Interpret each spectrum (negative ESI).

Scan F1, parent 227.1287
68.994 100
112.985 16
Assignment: Best ion formula, uncertain: C12H19O4-. Much of the strong signal is not assigned to this ion. RT = 31 s

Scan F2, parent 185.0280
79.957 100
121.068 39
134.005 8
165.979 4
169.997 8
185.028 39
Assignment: Likely formula C8H10O3S ([M-H]-, ion C8H9O3S-). RT = 31 s.
Possible structures for C8H10O3S [M-H]- (probability): 2-ethylbenzenesulfonic acid, CCc1ccccc1S(=O)(=O)O, p=38% | 4-ethylphenylsulfonic acid, CCc1ccc(S(=O)(=O)O)cc1, p=13% | other, p=49%

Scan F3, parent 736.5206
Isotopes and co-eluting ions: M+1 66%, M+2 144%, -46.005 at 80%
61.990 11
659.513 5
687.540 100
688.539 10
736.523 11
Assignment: Best ion formula, uncertain: C38H75NO10P-. This ion alone may not settle the call. Much of the strong signal is not assigned to this ion. RT = 38 s

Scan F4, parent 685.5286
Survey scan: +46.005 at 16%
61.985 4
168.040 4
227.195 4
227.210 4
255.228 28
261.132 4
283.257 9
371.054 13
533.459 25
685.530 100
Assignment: Best ion formula, uncertain: C38H74N2O6P-. RT = 40 s

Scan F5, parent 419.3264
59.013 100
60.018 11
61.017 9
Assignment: Best ion formula, uncertain: C23H45O6-. The selected precursor is its M+2 isotope peak. RT = 31 s

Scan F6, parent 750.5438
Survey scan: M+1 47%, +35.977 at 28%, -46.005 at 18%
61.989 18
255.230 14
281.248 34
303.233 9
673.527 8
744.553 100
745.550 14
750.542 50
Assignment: Best ion formula, uncertain: C43H77NO7P-. Much of the strong signal is not assigned to this ion. RT = 38 s

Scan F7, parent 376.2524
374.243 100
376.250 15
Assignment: Best ion formula, uncertain: C21H32N3O3-. The selected precursor is its M+2 isotope peak. RT = 29 s

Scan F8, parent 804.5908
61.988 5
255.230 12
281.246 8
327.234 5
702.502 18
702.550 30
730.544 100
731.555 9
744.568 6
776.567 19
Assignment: No formula scored well. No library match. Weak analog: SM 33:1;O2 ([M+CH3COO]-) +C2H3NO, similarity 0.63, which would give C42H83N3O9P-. RT = 36 s

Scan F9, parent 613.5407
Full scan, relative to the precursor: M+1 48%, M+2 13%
255.232 100 C16H31O2-
256.237 4
283.267 19
371.053 7
Assignment: Best ion formula, uncertain: C37H73O6-. RT = 41 s

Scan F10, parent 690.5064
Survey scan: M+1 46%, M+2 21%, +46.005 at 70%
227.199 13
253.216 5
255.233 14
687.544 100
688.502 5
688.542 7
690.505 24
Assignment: Best ion formula, uncertain: C37H73NO8P-. Much of the strong signal is not assigned to this ion. RT = 37 s

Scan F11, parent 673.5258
78.958 5 O3P-
152.999 5
168.044 5 C4H11NO4P-
253.218 7 C16H29O2-
255.226 5
391.228 5 C19H36O6P-
659.513 100 C36H72N2O6P-
660.509 9
660.524 7
Assignment: Probably SM 32:1;O2, C37H75N2O6P, as [M-H]-. RT = 39 s

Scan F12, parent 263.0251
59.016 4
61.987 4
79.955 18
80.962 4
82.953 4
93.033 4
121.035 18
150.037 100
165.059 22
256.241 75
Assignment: Best ion formula, uncertain: C9H11O7S-. This scan alone may not settle the call. Much of the strong signal is not assigned to this ion. RT = 41 s

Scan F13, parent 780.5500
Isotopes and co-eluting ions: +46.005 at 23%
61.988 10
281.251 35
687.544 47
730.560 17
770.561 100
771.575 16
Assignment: Best ion formula, uncertain: C42H80NNaO8P-. This ion alone may not settle the call. RT = 38 s

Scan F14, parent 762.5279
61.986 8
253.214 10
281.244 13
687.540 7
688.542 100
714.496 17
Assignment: Probably PE 34:1, C39H76NO8P, as [M+HCOO]-. RT = 40 s

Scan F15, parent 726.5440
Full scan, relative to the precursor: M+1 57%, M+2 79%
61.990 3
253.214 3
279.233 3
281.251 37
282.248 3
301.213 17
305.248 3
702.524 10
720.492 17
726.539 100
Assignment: Composition C41H77NO7P-; not identified further. This scan alone may not settle the call. RT = 36 s

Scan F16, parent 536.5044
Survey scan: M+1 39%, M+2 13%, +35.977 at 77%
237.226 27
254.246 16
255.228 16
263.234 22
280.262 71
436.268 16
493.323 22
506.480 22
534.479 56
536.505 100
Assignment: Composition C34H66NO3-; not identified further. Much of the strong signal is not assigned to this ion. RT = 31 s

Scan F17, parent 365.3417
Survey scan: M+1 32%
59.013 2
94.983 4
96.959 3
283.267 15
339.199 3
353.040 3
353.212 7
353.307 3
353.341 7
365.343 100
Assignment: Best ion formula, uncertain: C24H45O2-. RT = 32 s

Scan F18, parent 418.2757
59.014 100 C2H3O2-
60.018 8
365.340 9
Assignment: Best ion formula, uncertain: C28H36NO2-. RT = 32 s

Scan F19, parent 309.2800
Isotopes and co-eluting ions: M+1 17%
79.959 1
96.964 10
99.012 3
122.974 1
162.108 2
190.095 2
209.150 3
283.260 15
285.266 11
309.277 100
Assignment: Best ion formula, uncertain: C20H37O2-. RT = 32 s

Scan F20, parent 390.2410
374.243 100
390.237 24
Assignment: Candidate ion formulas, none certain: C21H32N3O4- (77% of fragment height). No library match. RT = 29 s

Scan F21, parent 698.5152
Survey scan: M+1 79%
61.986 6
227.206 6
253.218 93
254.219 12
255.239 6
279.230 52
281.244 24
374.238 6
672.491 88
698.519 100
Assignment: Best ion formula, uncertain: C39H73NO7P-. This scan alone may not settle the call. RT = 36 s

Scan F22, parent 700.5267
227.199 4
253.216 41 C16H29O2-
255.230 16
281.248 73 C18H33O2-
282.246 3
436.279 4
688.494 34
689.483 3
700.533 100 C39H75NO7P- (precursor)
Assignment: A weak lead: PE O-34:2, C39H76NO7P, [M-H]-. This scan alone may not settle the call. RT = 35 s

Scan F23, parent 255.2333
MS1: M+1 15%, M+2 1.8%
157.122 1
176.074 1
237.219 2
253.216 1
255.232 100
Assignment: Composition C16H31O2-; not identified further. Possibly formed in the source. RT = 40 s

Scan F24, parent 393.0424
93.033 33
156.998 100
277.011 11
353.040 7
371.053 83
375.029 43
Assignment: Composition C19H14NaO6S-; not identified further. This ion alone may not settle the call. Much of the strong signal is not assigned to this ion. The spectrum may be mixed. RT = 41 s

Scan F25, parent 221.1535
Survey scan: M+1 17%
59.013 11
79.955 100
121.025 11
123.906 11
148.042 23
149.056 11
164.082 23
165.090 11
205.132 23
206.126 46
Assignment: Precursor loses C4H8 to 165.090. Low-mass fragments fit 59.013 C2H3O2-. No formula scored well. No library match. RT = 33 s

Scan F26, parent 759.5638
303.236 5
673.530 5 C37H74N2O6P-
685.526 100 C38H74N2O6P-
686.531 13
744.530 13
750.539 30
759.562 16 C41H80N2O8P- (precursor)
Assignment: Probably SM 34:2;O2, C39H77N2O6P, as [M+CH3COO]-. This scan alone may not settle the call. RT = 38 s

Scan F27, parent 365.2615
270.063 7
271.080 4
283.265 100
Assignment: Candidate ion formulas, none certain: C22H38O2P- (48% of fragment height). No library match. RT = 32 s

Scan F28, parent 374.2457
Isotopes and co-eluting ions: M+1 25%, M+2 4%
232.110 1 C12H14N3O2-
290.188 1 C16H24N3O2-
374.243 100 C21H32N3O3- (precursor)
Assignment: Likely formula C21H33N3O3 ([M-H]-, ion C21H32N3O3-). RT = 29 s.
Possible structures for C21H33N3O3 [M-H]- (probability): CC(C)(C)C(=O)Nc1cc(NC(=O)C(C)(C)C)cc(NC(=O)C(C)(C)C)c1, p=16% | CC(C)CC(=O)Nc1cc(NC(=O)C(C)(C)C)cc(NC(=O)C(C)(C)C)c1, p=7% | N-tert-butyl-3,5-bis(3-methylbutanoylamino)benzamide, CC(C)CC(=O)Nc1cc(NC(=O)CC(C)C)cc(C(=O)NC(C)(C)C)c1, p=5% | other, p=72%

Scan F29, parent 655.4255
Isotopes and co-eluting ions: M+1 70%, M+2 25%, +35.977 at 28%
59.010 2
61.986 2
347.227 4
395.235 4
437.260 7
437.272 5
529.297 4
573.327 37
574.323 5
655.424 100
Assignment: Best ion formula, uncertain: C39H59O8-. This scan alone may not settle the call. RT = 29 s

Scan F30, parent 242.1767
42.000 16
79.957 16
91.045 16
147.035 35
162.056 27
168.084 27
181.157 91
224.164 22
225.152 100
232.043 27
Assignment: Composition C13H24NO3-; not identified further. This scan alone may not settle the call. Much of the strong signal is not assigned to this ion. RT = 29 s

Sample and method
Sample origin: Homo sapiens
Mass spectrometer: ABI Sciex 6600 TripleTOF
Material: Cultured cells
Strain: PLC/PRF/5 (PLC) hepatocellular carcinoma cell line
Genotype: wild type
Sample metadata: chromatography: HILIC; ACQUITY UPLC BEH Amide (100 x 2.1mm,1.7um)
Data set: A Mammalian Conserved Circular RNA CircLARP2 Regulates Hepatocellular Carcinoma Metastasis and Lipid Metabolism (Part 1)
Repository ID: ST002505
